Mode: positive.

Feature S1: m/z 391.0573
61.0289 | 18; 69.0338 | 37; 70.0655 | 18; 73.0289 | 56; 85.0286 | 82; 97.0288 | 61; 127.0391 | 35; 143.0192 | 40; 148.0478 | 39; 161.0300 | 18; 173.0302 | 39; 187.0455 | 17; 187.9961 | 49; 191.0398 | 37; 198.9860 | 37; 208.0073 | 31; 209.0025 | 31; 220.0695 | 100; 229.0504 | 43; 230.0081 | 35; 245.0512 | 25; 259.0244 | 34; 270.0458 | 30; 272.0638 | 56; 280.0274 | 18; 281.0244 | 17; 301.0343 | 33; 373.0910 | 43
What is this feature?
Fragments with one fitting formula: 127.0391 C6H7O3+, 97.0288 C5H5O2+, 85.0286 C4H5O2+, 73.0289 C3H5O2+, 70.0655 C4H8N+, 69.0338 C4H5O+, 61.0289 C2H5O2+. Commonly read as 70.0655 (proline immonium), though other structures fit. No confident formula. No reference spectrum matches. Retention 0.3 min.

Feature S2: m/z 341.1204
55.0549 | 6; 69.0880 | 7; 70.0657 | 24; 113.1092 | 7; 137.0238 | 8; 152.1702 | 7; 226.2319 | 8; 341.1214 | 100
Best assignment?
Fragments with one fitting formula: 70.0657 C4H8N+, 55.0549 C4H7+. Commonly read as 70.0657 (proline immonium), though other structures fit. No confident formula. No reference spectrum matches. Retention 0.7 min.

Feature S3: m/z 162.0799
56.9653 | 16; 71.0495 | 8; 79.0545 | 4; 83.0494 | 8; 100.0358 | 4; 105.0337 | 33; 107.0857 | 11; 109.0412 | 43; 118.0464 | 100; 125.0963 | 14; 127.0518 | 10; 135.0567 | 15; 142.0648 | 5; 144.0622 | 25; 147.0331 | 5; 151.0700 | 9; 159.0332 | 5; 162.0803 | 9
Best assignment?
No confident formula. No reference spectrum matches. Retention 0.8 min.

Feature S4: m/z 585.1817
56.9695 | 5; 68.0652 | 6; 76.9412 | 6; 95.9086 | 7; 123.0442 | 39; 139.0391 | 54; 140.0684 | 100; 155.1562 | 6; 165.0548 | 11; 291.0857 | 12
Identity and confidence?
Fragments with one fitting formula: 139.0391 C7H7O3+, 123.0442 C7H7O2+. No confident formula. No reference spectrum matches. Retention 1.4 min.

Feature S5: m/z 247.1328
69.0339 | 24 [C4H5O+]; 95.0492 | 33 [C6H7O+]; 105.0699 | 36 [C8H9+]; 107.0859 | 18 [C8H11+]; 109.0648 | 25 [C7H9O+]; 119.0854 | 30 [C9H11+]; 123.0805 | 40 [C8H11O+]; 131.0857 | 19 [C10H11+]; 135.0806 | 20 [C9H11O+]; 145.1015 | 22 [C11H13+]; 147.0806 | 26 [C10H11O+]; 156.0814 | 45; 157.1011 | 38 [C12H13+ (C3H6O3 lost)]; 159.0804 | 36 [C11H11O+ (C4H8O2 lost)]; 159.1173 | 32 [C12H15+ (C3H4O3 lost)]; 161.0967 | 20 [C11H13O+ (C4H6O2 lost)]; 165.0912 | 36 [C10H13O2+ (C5H6O lost)]; 173.0967 | 21 [C12H13O+ (C3H6O2 lost)]; 174.0915 | 18; 175.1119 | 22 [C12H15O+ (C3H4O2 lost)]; 187.1125 | 37 [C13H15O+ (C2H4O2 lost)]; 189.0914 | 27 [C12H13O2+ (C3H6O lost)]; 199.1123 | 28 [C14H15O+ (CH4O2 lost)]; 201.1277 | 42 [C14H17O+ (CH2O2 lost)]; 211.1123 | 21 [C15H15O+ (2 H2O lost)]; 217.1227 | 24 [C14H17O2+ (CH2O lost)]; 229.1220 | 36 [C15H17O2+ (H2O lost)]; 247.1326 | 100 [C15H19O3+ (precursor)]
Which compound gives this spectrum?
Composition C15H19O3+; not identified further. Class: Prenol lipids. (p = 1.00). Retention 1.5 min.

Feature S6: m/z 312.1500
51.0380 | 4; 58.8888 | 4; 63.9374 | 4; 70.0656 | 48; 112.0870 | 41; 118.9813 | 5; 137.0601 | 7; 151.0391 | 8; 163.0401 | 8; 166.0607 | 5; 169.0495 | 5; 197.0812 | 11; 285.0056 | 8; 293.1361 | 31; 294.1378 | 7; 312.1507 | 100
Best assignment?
Fragments with one fitting formula: 112.0870 C5H10N3+, 70.0656 C4H8N+. Commonly read as 70.0656 (proline immonium), though other structures fit. No confident formula. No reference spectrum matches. Retention 1.9 min.

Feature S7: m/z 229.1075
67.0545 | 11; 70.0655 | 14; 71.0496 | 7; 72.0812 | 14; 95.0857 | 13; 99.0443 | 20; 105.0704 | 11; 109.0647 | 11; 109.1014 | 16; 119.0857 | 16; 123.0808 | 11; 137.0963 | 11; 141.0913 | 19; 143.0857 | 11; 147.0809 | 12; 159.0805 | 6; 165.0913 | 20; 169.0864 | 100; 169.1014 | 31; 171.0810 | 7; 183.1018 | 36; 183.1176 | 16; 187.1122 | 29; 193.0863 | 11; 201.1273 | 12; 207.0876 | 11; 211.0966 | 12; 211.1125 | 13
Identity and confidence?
Mass differences fit H2O to 211.0966, CH2O2 to 183.1018, C2H4O2 to 169.0864, CH2O2 + H2O to 165.0913. Fragments with one fitting formula: 141.0913 C8H13O2+, 137.0963 C9H13O+, 123.0808 C8H11O+, 119.0857 C9H11+, 109.1014 C8H13+, 105.0704 C8H9+, 99.0443 C5H7O2+, 95.0857 C7H11+, 72.0812 C4H10N+, 71.0496 C4H7O+, 70.0655 C4H8N+, 67.0545 C5H7+. No confident formula. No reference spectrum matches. Retention 2.6 min.

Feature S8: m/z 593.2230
81.0334 | 9 [C5H5O+]; 83.0496 | 7 [C5H7O+]; 122.9157 | 6; 123.0442 | 13 [C7H7O2+]; 137.0600 | 100 [C8H9O2+]; 151.0394 | 11 [C8H7O3+]; 181.0496 | 15 [C9H9O4+]; 189.0525 | 28 [C9H10NaO3+]; 219.0638 | 10 [C10H12NaO4+]; 221.2679 | 6; 234.0863 | 27 [C11H15NaO4+•]; 253.2188 | 7; 303.0871 | 13 [C16H15O6+]; 351.1095 | 8 [C17H19O8+]; 494.8598 | 7; 593.2173 | 32 [C27H38NaO13+ (precursor)]
What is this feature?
Ion C27H38NaO13+, likely [M+Na]+ of C27H38O13; structure open. A better scan would help confirm this. (p = 0.76). Retention 2.8 min.
Structure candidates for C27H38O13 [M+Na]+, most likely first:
COc1cc(C(O)C(CO)Oc2c(OC)cc(CCCO)cc2OC)ccc1OC1OC(CO)C(O)C(O)C1O, p=0.16
none of these, p=0.84

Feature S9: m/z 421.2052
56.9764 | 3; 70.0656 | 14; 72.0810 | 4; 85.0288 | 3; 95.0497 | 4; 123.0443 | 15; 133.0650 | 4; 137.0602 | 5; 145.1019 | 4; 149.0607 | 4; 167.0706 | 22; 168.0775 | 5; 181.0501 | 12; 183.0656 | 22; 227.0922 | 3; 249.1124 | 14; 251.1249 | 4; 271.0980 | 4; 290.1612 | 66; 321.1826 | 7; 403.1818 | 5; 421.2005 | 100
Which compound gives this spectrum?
Fragments with one fitting formula: 145.1019 C11H13+, 137.0602 C8H9O2+, 123.0443 C7H7O2+, 95.0497 C6H7O+, 85.0288 C4H5O2+, 72.0810 C4H10N+, 70.0656 C4H8N+. Commonly read as 70.0656 (proline immonium), though other structures fit. No confident formula. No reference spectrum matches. Retention 2.8 min.

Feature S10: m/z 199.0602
95.0493 | 24 [C6H7O+]; 123.0443 | 15 [C7H7O2+ (C2H4O3 lost)]; 140.0470 | 100 [C7H8O3+•]; 143.0856 | 8; 155.0706 | 18 [C8H11O3+ (CO2 lost)]; 157.1015 | 8; 166.0777 | 6; 171.1171 | 9; 181.0500 | 5 [C9H9O4+ (H2O lost)]; 181.1012 | 9; 184.0887 | 4
Annotation?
[M+H]+ of C9H10O5, probably Syringic acid, COc1cc(C(=O)O)cc(OC)c1O. Class: Benzene and substituted derivatives. (p = 0.78). Retention 2.9 min.
Structure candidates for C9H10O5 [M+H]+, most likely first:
Syringic acid, COc1cc(C(=O)O)cc(OC)c1O, p=0.78
none of these, p=0.22

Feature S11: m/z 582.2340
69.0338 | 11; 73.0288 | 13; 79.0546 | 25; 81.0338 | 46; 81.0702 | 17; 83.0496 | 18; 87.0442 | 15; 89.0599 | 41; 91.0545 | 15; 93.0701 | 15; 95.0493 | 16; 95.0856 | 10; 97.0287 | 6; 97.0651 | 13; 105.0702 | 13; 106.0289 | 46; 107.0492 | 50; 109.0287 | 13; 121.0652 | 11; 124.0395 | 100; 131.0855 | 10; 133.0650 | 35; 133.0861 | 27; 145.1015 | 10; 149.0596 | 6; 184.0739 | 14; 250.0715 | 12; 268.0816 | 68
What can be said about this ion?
Formula candidates: C31H36NO10+ 0.59. Assuming C31H36NO10+: main product ions: 268.0816 C12H14NO6+, 250.0715 C12H12NO5+, 149.0596 C9H9O2+, 145.1015 C11H13+, 133.0861 C6H13O3+, 133.0650 C9H9O+, 131.0855 C10H11+, 124.0395 C6H6NO2+, 121.0652 C8H9O+, 109.0287 C6H5O2+, 107.0492 C7H7O+, 106.0289 C6H4NO+, 105.0702 C8H9+, 97.0651 C6H9O+, 97.0287 C5H5O2+, 95.0856 C7H11+, 95.0493 C6H7O+, 93.0701 C7H9+, 91.0545 C7H7+, 89.0599 C4H9O2+, 87.0442 C4H7O2+, 83.0496 C5H7O+, 81.0702 C6H9+, 81.0338 C5H5O+, 79.0546 C6H7+, 73.0288 C3H5O2+, 69.0338 C4H5O+. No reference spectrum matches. Retention 3.7 min.

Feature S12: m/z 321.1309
71.0495 | 5 [C4H7O+]; 81.0702 | 6 [C6H9+]; 85.0650 | 4 [C5H9O+]; 95.0494 | 8 [C6H7O+]; 95.0857 | 7 [C7H11+]; 99.0442 | 10 [C5H7O2+]; 107.0858 | 8 [C8H11+]; 109.0650 | 9 [C7H9O+]; 119.0856 | 7 [C9H11+]; 121.0648 | 5 [C8H9O+]; 123.0418 | 100 [C5H8NaO2+]; 123.0806 | 8 [C8H11O+]; 125.0599 | 5 [C7H9O2+]; 125.0968 | 5 [C8H13O+]; 135.0810 | 9 [C9H11O+]; 137.0603 | 6 [C8H9O2+]; 137.0963 | 5 [C9H13O+]; 145.1015 | 5 [C11H13+]; 147.0806 | 5 [C10H11O+]; 149.0966 | 8 [C10H13O+]; 150.0917 | 5; 151.0756 | 5 [C9H11O2+]; 153.0917 | 6 [C9H13O2+]; 163.1124 | 4 [C11H15O+]; 168.1022 | 5; 173.0963 | 5 [C12H13O+]; 303.1603 | 7; 321.1309 | 72 [C15H22NaO6+ (precursor)]
Annotation?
Ion C15H22NaO6+, likely [M+Na]+ of C15H22O6; structure open. (p = 0.81). Retention 3.8 min.

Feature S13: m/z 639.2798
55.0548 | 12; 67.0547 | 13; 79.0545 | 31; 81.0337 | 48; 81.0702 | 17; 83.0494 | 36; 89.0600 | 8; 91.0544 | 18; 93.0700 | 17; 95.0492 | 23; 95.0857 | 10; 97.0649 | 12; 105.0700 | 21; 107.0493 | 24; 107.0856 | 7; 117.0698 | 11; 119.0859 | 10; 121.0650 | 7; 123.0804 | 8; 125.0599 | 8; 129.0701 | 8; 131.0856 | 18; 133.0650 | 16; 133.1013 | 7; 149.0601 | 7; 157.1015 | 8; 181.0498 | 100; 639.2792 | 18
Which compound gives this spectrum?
Formula candidates: C35H43O11+ 0.67. If right, neutral C35H42O11, [M+H]+. Assuming C35H43O11+: assigned ions: 181.0498 C9H9O4+, 157.1015 C12H13+, 149.0601 C9H9O2+, 133.1013 C10H13+, 133.0650 C9H9O+, 131.0856 C10H11+, 129.0701 C10H9+, 125.0599 C7H9O2+, 123.0804 C8H11O+, 121.0650 C8H9O+, 119.0859 C9H11+, 117.0698 C9H9+, 107.0856 C8H11+, 107.0493 C7H7O+, 105.0700 C8H9+, 97.0649 C6H9O+, 95.0857 C7H11+, 95.0492 C6H7O+, 93.0700 C7H9+, 91.0544 C7H7+, 89.0600 C4H9O2+, 83.0494 C5H7O+, 81.0702 C6H9+, 81.0337 C5H5O+, 79.0545 C6H7+, 67.0547 C5H7+, 55.0548 C4H7+. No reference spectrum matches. Retention 3.9 min.

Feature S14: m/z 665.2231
55.0548 | 19 [C4H7+]; 67.0547 | 24 [C5H7+]; 79.0545 | 63 [C6H7+]; 81.0338 | 100 [C5H5O+]; 81.0702 | 35 [C6H9+]; 83.0493 | 63 [C5H7O+]; 91.0544 | 34 [C7H7+]; 93.0701 | 33 [C7H9+]; 95.0493 | 40 [C6H7O+]; 95.0857 | 24 [C7H11+]; 97.0649 | 32 [C6H9O+]; 99.0442 | 12 [C5H7O2+]; 101.0600 | 11 [C5H9O2+]; 105.0700 | 35 [C8H9+]; 107.0492 | 27 [C7H7O+]; 107.0858 | 19 [C8H11+]; 117.0702 | 22 [C9H9+]; 119.0855 | 18 [C9H11+]; 121.0653 | 14 [C8H9O+]; 121.1013 | 13 [C9H13+]; 123.0807 | 24 [C8H11O+]; 125.0600 | 16 [C7H9O2+]; 131.0857 | 31 [C10H11+]; 133.0648 | 14 [C9H9O+]; 133.1012 | 20 [C10H13+]; 145.1014 | 13 [C11H13+]; 149.0960 | 12 [C10H13O+]; 157.1012 | 14 [C12H13+]
Annotation?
Tentative composition C33H38NaO13+. This ion alone may not settle the call. (p = 0.66). Retention 4.2 min.

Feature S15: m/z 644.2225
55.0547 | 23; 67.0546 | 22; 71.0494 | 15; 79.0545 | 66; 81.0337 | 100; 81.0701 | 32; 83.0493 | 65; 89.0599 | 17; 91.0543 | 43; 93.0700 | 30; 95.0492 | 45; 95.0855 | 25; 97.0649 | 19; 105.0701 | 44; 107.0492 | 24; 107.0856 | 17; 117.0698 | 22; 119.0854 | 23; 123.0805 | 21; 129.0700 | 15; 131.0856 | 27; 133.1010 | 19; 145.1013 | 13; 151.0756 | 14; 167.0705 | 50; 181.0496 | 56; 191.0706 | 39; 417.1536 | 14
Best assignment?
Fragments with one fitting formula: 145.1013 C11H13+, 133.1010 C10H13+, 131.0856 C10H11+, 129.0700 C10H9+, 123.0805 C8H11O+, 119.0854 C9H11+, 117.0698 C9H9+, 107.0856 C8H11+, 107.0492 C7H7O+, 105.0701 C8H9+, 97.0649 C6H9O+, 95.0855 C7H11+, 95.0492 C6H7O+, 93.0700 C7H9+, 91.0543 C7H7+, 89.0599 C4H9O2+, 83.0493 C5H7O+, 81.0701 C6H9+, 81.0337 C5H5O+, 79.0545 C6H7+, 71.0494 C4H7O+, 67.0546 C5H7+, 55.0547 C4H7+. Commonly read as 91.0543 (benzyl or tropylium), 89.0599 (polyethylene glycol unit), though other structures fit. No confident formula. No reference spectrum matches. Retention 4.3 min.

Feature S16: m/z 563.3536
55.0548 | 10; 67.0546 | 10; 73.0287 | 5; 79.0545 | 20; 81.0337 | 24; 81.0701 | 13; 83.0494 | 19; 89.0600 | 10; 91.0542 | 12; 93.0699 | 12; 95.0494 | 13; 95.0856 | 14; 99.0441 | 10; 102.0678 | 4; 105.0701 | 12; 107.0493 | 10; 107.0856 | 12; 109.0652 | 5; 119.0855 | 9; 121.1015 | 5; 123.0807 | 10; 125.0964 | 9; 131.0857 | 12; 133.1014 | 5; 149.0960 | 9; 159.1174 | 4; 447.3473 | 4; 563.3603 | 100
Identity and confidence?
Fragments with one fitting formula: 159.1174 C12H15+, 133.1014 C10H13+, 131.0857 C10H11+, 125.0964 C8H13O+, 123.0807 C8H11O+, 121.1015 C9H13+, 119.0855 C9H11+, 109.0652 C7H9O+, 107.0856 C8H11+, 107.0493 C7H7O+, 105.0701 C8H9+, 99.0441 C5H7O2+, 95.0856 C7H11+, 95.0494 C6H7O+, 93.0699 C7H9+, 91.0542 C7H7+, 89.0600 C4H9O2+, 83.0494 C5H7O+, 81.0701 C6H9+, 81.0337 C5H5O+, 79.0545 C6H7+, 73.0287 C3H5O2+, 67.0546 C5H7+, 55.0548 C4H7+. Commonly read as 91.0542 (benzyl or tropylium), 89.0600 (polyethylene glycol unit), though other structures fit. No confident formula. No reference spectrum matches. Retention 4.4 min.

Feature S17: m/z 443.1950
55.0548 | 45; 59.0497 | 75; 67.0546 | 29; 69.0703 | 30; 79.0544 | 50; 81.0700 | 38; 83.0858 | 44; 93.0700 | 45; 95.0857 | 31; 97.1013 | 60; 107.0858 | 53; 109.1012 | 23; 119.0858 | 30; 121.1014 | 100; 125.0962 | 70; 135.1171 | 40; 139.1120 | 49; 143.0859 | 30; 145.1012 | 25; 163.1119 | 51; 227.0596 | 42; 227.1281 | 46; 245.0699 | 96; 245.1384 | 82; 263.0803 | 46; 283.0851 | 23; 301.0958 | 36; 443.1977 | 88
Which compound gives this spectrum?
Fragments with one fitting formula: 163.1119 C11H15O+, 145.1012 C11H13+, 143.0859 C11H11+, 139.1120 C9H15O+, 135.1171 C10H15+, 125.0962 C8H13O+, 121.1014 C9H13+, 119.0858 C9H11+, 109.1012 C8H13+, 107.0858 C8H11+, 97.1013 C7H13+, 95.0857 C7H11+, 93.0700 C7H9+, 83.0858 C6H11+, 81.0700 C6H9+, 79.0544 C6H7+, 69.0703 C5H9+, 67.0546 C5H7+, 59.0497 C3H7O+, 55.0548 C4H7+. Formula candidates: C18H37O8P2+ 0.14. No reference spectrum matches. Retention 4.4 min.

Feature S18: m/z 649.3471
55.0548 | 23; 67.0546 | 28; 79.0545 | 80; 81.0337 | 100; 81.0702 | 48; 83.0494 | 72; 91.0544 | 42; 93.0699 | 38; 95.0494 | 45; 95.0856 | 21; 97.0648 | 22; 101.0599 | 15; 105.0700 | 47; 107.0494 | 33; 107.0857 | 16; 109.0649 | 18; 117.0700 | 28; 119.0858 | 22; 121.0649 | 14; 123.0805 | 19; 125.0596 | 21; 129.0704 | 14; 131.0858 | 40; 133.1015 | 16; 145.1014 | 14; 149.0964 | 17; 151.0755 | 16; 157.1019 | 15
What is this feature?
Fragments with one fitting formula: 157.1019 C12H13+, 149.0964 C10H13O+, 145.1014 C11H13+, 133.1015 C10H13+, 131.0858 C10H11+, 129.0704 C10H9+, 123.0805 C8H11O+, 121.0649 C8H9O+, 119.0858 C9H11+, 117.0700 C9H9+, 109.0649 C7H9O+, 107.0857 C8H11+, 107.0494 C7H7O+, 105.0700 C8H9+, 101.0599 C5H9O2+, 97.0648 C6H9O+, 95.0856 C7H11+, 95.0494 C6H7O+, 93.0699 C7H9+, 91.0544 C7H7+, 83.0494 C5H7O+, 81.0702 C6H9+, 81.0337 C5H5O+, 79.0545 C6H7+, 67.0546 C5H7+, 55.0548 C4H7+. Commonly read as 91.0544 (benzyl or tropylium), though other structures fit. No confident formula. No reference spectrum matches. Retention 4.4 min.

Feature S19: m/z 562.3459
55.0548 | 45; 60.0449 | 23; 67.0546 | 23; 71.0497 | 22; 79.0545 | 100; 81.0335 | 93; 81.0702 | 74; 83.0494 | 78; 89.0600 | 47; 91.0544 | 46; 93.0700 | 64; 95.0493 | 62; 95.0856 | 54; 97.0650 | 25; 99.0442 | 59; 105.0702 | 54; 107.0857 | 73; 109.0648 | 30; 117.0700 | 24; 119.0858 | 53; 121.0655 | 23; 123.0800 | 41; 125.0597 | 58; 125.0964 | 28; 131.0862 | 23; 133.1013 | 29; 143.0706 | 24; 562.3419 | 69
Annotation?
Fragments with one fitting formula: 143.0706 C7H11O3+, 133.1013 C10H13+, 131.0862 C10H11+, 125.0964 C8H13O+, 121.0655 C8H9O+, 119.0858 C9H11+, 117.0700 C9H9+, 109.0648 C7H9O+, 107.0857 C8H11+, 105.0702 C8H9+, 99.0442 C5H7O2+, 97.0650 C6H9O+, 95.0856 C7H11+, 95.0493 C6H7O+, 93.0700 C7H9+, 91.0544 C7H7+, 89.0600 C4H9O2+, 83.0494 C5H7O+, 81.0702 C6H9+, 81.0335 C5H5O+, 79.0545 C6H7+, 71.0497 C4H7O+, 67.0546 C5H7+, 60.0449 C2H6NO+, 55.0548 C4H7+. Commonly read as 91.0544 (benzyl or tropylium), 89.0600 (polyethylene glycol unit), though other structures fit. No confident formula. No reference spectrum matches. Retention 4.5 min.

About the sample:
Source: Homo sapiens
Mass spectrometer: Q Exactive
Method: C18 RP-UHPLC Q Exactive positive
Swab type: S2
Material: feces
Extract: 90% methanol
Dataset: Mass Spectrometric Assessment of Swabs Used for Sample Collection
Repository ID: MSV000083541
